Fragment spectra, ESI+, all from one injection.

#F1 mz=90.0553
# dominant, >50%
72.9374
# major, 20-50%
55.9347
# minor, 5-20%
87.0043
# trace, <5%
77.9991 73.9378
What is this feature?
Best ion formula, uncertain: C3H8NO2+. Much of the strong signal is not assigned to this ion. It comes off at 1192 s.

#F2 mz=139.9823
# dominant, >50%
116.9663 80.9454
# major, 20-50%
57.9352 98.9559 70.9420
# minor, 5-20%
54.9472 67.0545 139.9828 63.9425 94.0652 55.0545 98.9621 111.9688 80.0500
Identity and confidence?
Reads as inorganic or metal-containing ion. It comes off at 1190 s.

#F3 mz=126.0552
# dominant, >50%
126.0553 [C6H8NO2+ precursor] 53.0389 [C4H5+ (C2H3NO2 lost)] 80.0498 [C5H6N+ (CH2O2 lost)] 84.9602 56.9651 108.0448 [C6H6NO+ (H2O lost)]
# major, 20-50%
55.0546 [C4H7+ (C2HNO2 lost)] 56.0498 [C3H6N+ (C3H2O2 lost)] 96.0446 [C5H6NO+ (CH2O lost)]
# minor, 5-20%
81.0337 [C5H5O+ (CH3NO lost)] 71.0130 [C3H3O2+ (C3H5N lost)] 98.0602 [C5H8NO+ (CO lost)] 70.0656 [C4H8N+ (C2O2 lost)] 102.9485
Best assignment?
Likely formula C6H7NO2 ([M+H]+, ion C6H8NO2+). It comes off at 1188 s.
Chance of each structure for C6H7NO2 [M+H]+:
7-methyl-4H-1,4-oxazepin-5-one, CC1=CC(=O)NC=CO1 (0.07)
2-methyl-4H-1,4-oxazepin-5-one, CC1=CNC(=O)C=CO1 (0.06)
Cc1occc(=O)c1N (in silico) (0.04)
2-methyl-1,4-oxazepin-6-ol, CC1=CN=CC(O)=CO1 (0.03)
Cc1c(N)occc1=O (in silico) (0.03)
not listed (0.77)

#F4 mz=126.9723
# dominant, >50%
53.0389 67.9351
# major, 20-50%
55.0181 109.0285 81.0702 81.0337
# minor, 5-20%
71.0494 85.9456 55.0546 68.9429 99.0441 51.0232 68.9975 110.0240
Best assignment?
Reads as inorganic or metal-containing ion. A better scan would help confirm this. It comes off at 1192 s.

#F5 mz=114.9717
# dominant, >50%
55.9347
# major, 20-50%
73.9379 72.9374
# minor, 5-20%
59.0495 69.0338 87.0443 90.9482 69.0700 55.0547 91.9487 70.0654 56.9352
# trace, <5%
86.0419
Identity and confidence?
Reads as inorganic or metal-containing ion. It comes off at 1197 s.

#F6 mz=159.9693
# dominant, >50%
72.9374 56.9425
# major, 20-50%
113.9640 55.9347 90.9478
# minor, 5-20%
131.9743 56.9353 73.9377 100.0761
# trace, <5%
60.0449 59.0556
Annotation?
Reads as inorganic or metal-containing ion. It comes off at 1198 s.

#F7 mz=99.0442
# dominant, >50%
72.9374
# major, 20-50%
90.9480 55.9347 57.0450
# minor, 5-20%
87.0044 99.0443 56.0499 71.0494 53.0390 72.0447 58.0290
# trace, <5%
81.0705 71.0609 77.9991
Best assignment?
Best ion formula, uncertain: C5H7O2+. Possibly formed in the source. Much of the strong signal is not assigned to this ion. It comes off at 1196 s.

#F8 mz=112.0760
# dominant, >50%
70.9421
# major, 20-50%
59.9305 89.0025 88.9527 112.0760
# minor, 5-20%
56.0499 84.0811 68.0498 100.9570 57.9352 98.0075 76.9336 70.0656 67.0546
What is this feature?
The ion is C6H10NO+. Another ion of the same compound would help confirm this. Much of the strong signal is not assigned to this ion. It comes off at 1191 s.

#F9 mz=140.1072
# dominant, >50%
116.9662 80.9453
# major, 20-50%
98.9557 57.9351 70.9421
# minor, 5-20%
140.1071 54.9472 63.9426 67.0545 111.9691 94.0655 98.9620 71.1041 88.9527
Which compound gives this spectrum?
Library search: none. No confident formula. Small ions: 94.0655 C6H8N+, 67.0545 C5H7+. It comes off at 1192 s.

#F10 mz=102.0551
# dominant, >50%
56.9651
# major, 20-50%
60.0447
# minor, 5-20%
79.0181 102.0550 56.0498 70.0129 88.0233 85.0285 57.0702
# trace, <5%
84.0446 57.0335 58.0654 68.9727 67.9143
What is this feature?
Best ion formula, uncertain: C4H8NO2+. Much of the strong signal is not assigned to this ion. It comes off at 1187 s.

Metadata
Instrument: Orbitrap Fusion Lumos
Preparation in this study: Orbitrap Fusion Lumos LC-MS/MS of authentic standards for comparison with mushroom extract.
Study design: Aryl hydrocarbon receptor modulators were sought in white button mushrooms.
Run type: standard
Material: 6-methylisoquinoline
Project: Isolation and Identification of Aryl Hydrocarbon Receptor Modulators in White Button Mushrooms (Agaricus bisporus)
Accession: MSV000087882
